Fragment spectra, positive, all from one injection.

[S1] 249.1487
strong (>30%): 249.149 [C15H21O3+ (precursor)] 231.138 [C15H19O2+ loss of H2O] 231.102 121.029 [C7H5O2+] 189.128 [C13H17O+ loss of C2H4O2]
medium (5-30%): 189.091 [C12H13O2+ loss of C3H8O] 137.060 [C8H9O2+] 151.076 [C9H11O2+ loss of C6H10O] 149.097 [C10H13O+] 107.086 [C8H11+]
Annotation: C15H21O3+; most likely C15H20O3 as [M+H]+. No structure assigned. Retention time: 7.7 min.

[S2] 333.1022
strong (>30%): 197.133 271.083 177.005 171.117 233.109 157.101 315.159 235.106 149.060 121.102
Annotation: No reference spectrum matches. No formula scored well. Small ions: 171.117 C13H15+, 157.101 C12H13+, 121.102 C9H13+. Retention time: 7.9 min.

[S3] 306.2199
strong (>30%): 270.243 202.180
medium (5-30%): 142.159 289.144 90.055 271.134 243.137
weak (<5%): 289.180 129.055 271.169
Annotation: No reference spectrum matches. No formula scored well. Precursor loses HCl to 270.243. Small ions: 142.159 C9H20N+, 90.055 C3H8NO2+. Retention time: 8.0 min.

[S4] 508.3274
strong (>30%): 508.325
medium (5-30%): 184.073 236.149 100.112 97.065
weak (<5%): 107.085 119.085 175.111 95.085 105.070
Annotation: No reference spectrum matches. Tentative formulas, best first: C28H46NO7+ (91% of fragment height). Assuming C28H46NO7+: peaks explained: 236.149 C10H22NO5+, 175.111 C12H15O+, 119.085 C9H11+, 107.085 C8H11+, 105.070 C8H9+, 100.112 C6H14N+, 97.065 C6H9O+, 95.085 C7H11+. Retention time: 8.0 min.

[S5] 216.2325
strong (>30%): 198.222 [C13H28N+ loss of H2O]
medium (5-30%): 142.159 [C9H20N+ loss of C4H10O] 83.086 [C6H11+] 216.232 [C13H30NO+ (precursor)] 97.101 [C7H13+]
weak (<5%): 104.071 111.117
Annotation: A weak lead: SPB 13:0;O, C13H29NO, [M+H]+. Retention time: 8.0 min.

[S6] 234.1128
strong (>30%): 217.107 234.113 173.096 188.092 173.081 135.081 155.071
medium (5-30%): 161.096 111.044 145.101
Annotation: Composition C13H16NO3+; not identified further. A better scan would help confirm this. Retention time: 8.0 min.

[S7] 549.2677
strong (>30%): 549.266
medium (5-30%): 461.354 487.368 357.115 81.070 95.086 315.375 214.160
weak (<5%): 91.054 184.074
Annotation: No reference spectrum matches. No formula scored well. Small ions: 95.086 C7H11+, 91.054 C7H7+, 81.070 C6H9+. Commonly read as 91.054 (benzyl or tropylium), though other structures fit. Retention time: 8.0 min.

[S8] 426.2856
strong (>30%): 101.060 [C5H9O2+]
medium (5-30%): 377.160 391.174 331.154 133.102 [C10H13+] 349.166 363.180 95.049 [C6H7O+] 107.085 [C8H11+] 119.086 [C9H11+]
Annotation: Tentative composition C23H40NO6+. Retention time: 8.0 min.

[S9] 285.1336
strong (>30%): 225.111 179.071 [C10H11O3+] 253.107 [C13H17O5+ loss of CH4O] 240.233 221.081 [C12H13O4+ loss of C2H8O2] 193.086 [C11H13O3+ loss of C3H8O3]
medium (5-30%): 151.076 [C9H11O2+] 239.091 [C12H15O5+ loss of C2H6O] 147.081 [C10H11O+] 165.091 [C10H13O2+]
Annotation: C14H21O6+; most likely C14H20O6 as [M+H]+. No structure assigned. Retention time: 8.1 min.

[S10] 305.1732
strong (>30%): 305.173 [C16H26NaO4+ (precursor)]
medium (5-30%): 151.076 [C9H11O2+] 109.065 [C7H9O+] 287.164 245.154 [C16H21O2+ loss of H5NaO2] 259.169
weak (<5%): 119.086 [C9H11+] 227.106 287.128 157.101 [C12H13+]
Annotation: Tentative composition C16H26NaO4+. This ion alone may not settle the call. Retention time: 8.2 min.

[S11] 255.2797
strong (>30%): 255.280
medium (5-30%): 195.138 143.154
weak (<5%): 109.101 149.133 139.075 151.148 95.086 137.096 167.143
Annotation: Tentative composition C16H35N2+. This ion alone may not settle the call. Retention time: 8.3 min.

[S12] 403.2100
strong (>30%): 403.211 [C21H32NaO6+ (precursor)]
medium (5-30%): 91.054 [C7H7+] 385.200 [C21H30NaO5+ loss of H2O] 93.070 [C7H9+] 145.102 [C11H13+] 149.096 [C10H13O+] 109.101 [C8H13+] 105.070 [C8H9+] 95.086 [C7H11+] 109.065 [C7H9O+]
Annotation: Tentative composition C21H32NaO6+. This ion alone may not settle the call. Retention time: 8.4 min.

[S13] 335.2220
strong (>30%): 303.159 335.222 [C20H31O4+ (precursor)] 131.086 [C10H11+] 81.070 [C6H9+] 133.101 [C10H13+] 149.096 [C10H13O+] 105.070 [C8H9+] 107.086 [C8H11+] 119.086 [C9H11+]
medium (5-30%): 93.070 [C7H9+]
Annotation: Composition C20H31O4+; not identified further. Retention time: 8.5 min.

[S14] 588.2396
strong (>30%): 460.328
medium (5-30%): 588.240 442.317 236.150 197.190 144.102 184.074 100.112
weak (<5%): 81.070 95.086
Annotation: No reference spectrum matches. No formula scored well. Small ions: 144.102 C7H14NO2+, 100.112 C6H14N+. Retention time: 8.7 min.

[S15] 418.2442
strong (>30%): 373.186 [C18H29O8+ loss of C2H7N] 187.097 [C9H15O4+] 111.044 [C6H7O2+] 93.070 [C7H9+] 135.081 [C9H11O+] 95.086 [C7H11+] 109.101 [C8H13+] 401.196 95.049 [C6H7O+] 145.101 [C11H13+]
Annotation: Tentative composition C20H36NO8+. Retention time: 8.9 min.

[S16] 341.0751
strong (>30%): 341.075 [C16H22BrO3+ (precursor)] 213.143
medium (5-30%): 159.080 [C11H11O+] 188.084 [C12H12O2+•] 107.086 [C8H11+] 285.012 [C12H14BrO3+ loss of C4H8] 81.070 [C6H9+] 281.054 [C14H18BrO+ loss of C2H4O2] 146.072 [C10H10O+•] 224.991 [C10H10BrO+]
Annotation: Tentative composition C16H22BrO3+. Retention time: 8.9 min.

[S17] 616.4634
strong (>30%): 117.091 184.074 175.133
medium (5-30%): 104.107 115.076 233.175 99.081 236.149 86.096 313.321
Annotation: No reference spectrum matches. No formula scored well. Small ions: 117.091 C6H13O2+, 115.076 C6H11O2+, 104.107 C5H14NO+, 99.081 C6H11O+, 86.096 C5H12N+. Commonly read as 104.107 (choline), though other structures fit. Retention time: 9.1 min.

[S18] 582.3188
strong (>30%): 184.074 [C5H15NO4P+]
medium (5-30%): 86.097 [C5H12N+] 104.107 [C5H14NO+] 125.000 [C2H6O4P+]
weak (<5%): 180.969 582.316 [C30H49NO8P+ (precursor)]
Annotation: Tentative composition C30H49NO8P+. Class: Glycerophospholipids. A better scan would help confirm this. Retention time: 9.1 min.

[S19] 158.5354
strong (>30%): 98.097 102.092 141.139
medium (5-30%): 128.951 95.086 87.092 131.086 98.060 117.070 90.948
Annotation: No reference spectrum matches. No formula scored well. Retention time: 9.1 min.

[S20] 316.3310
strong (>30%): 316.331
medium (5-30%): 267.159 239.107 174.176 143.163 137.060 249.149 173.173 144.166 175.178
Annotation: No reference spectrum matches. No formula scored well. Retention time: 9.1 min.

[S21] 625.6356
strong (>30%): 313.322 [C19H41N2O+]
medium (5-30%): 172.170 [C10H22NO+] 142.159 [C9H20N+] 184.073 104.107 [C5H14NO+]
weak (<5%): 86.097 307.228
Annotation: Tentative composition C38H81N4O2+. Retention time: 9.1 min.

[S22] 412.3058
strong (>30%): 311.295 [C20H39O2+] 369.186 101.060 [C5H9O2+] 93.070 [C7H9+] 131.086 [C10H11+]
medium (5-30%): 81.070 [C6H9+] 91.054 [C7H7+] 99.044 [C5H7O2+] 129.055 [C6H9O3+] 119.086 [C9H11+]
Annotation: Tentative composition C23H42NO5+. Retention time: 9.2 min.
Structure candidates for C23H38O5 [M+NH4]+, most likely first: Gemeprost, CCCCC(C)(C)C(O)C=CC1C(O)CC(=O)C1CCCCC=CC(=O)OC, p=24%; other, p=76%

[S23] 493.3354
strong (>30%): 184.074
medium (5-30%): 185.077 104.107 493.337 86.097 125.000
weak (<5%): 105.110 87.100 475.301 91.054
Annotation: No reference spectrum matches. No formula scored well. Small ions: 104.107 C5H14NO+, 86.097 C5H12N+. Commonly read as 104.107 (choline), though other structures fit. Retention time: 9.3 min.

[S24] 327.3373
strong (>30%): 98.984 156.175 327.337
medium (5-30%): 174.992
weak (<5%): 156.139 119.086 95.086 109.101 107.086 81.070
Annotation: Tentative composition C20H43N2O+. Retention time: 9.3 min.

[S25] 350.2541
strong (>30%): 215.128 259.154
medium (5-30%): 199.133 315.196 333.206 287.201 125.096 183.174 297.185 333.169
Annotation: Tentative composition C17H36NO6+. This spectrum alone may not be enough to confirm it. Some main peaks are unassigned, so the spectrum may be mixed. Retention time: 9.3 min.

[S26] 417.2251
strong (>30%): 417.226 [C22H34NaO6+ (precursor)]
medium (5-30%): 277.105 [C13H18NaO5+] 308.123 [C14H21NaO6+•] 183.063 [C7H12NaO4+] 177.052 [C8H10NaO3+] 153.053 [C6H10NaO3+] 293.100 [C13H18NaO6+]
weak (<5%): 135.081 [C9H11O+] 95.049 [C6H7O+] 305.186
Annotation: C22H34NaO6+; most likely C22H34O6 as [M+Na]+. No structure assigned. Retention time: 9.4 min.

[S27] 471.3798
strong (>30%): 214.180 [C12H24NO2+] 116.071 [C5H10NO2+] 471.380 [C26H51N2O5+ (precursor)]
medium (5-30%): 228.196 [C13H26NO2+] 130.086 [C6H12NO2+] 411.357
weak (<5%): 270.206 [C15H28NO3+] 102.055 [C4H8NO2+] 84.045 93.070
Annotation: C26H51N2O5+; most likely C26H50N2O5 as [M+H]+. No structure assigned. Class: Carboxylic acids and derivatives. Retention time: 9.4 min.

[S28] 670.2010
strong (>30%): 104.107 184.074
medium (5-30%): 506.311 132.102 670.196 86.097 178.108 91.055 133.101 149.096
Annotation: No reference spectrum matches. No formula scored well. Small ions: 149.096 C10H13O+, 133.101 C10H13+, 132.102 C6H14NO2+, 104.107 C5H14NO+, 91.055 C7H7+, 86.097 C5H12N+. Commonly read as 104.107 (choline), though other structures fit. Retention time: 9.4 min.

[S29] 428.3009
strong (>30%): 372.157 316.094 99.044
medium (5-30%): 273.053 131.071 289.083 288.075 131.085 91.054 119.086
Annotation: Tentative composition C23H42NO6+. Retention time: 9.6 min.

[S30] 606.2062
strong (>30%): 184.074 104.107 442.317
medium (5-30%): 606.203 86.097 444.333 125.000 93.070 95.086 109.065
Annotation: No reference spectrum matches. No formula scored well. Small ions: 109.065 C7H9O+, 104.107 C5H14NO+, 95.086 C7H11+, 93.070 C7H9+, 86.097 C5H12N+. Commonly read as 104.107 (choline), though other structures fit. Retention time: 9.7 min.

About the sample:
Source given for the study: Ocean Environmental Samples
MS platform: Q Exactive
This injection: method: Q Exactive
Study: 220420 EcoHABMBARI0421 EnvMetabOrbi
Repository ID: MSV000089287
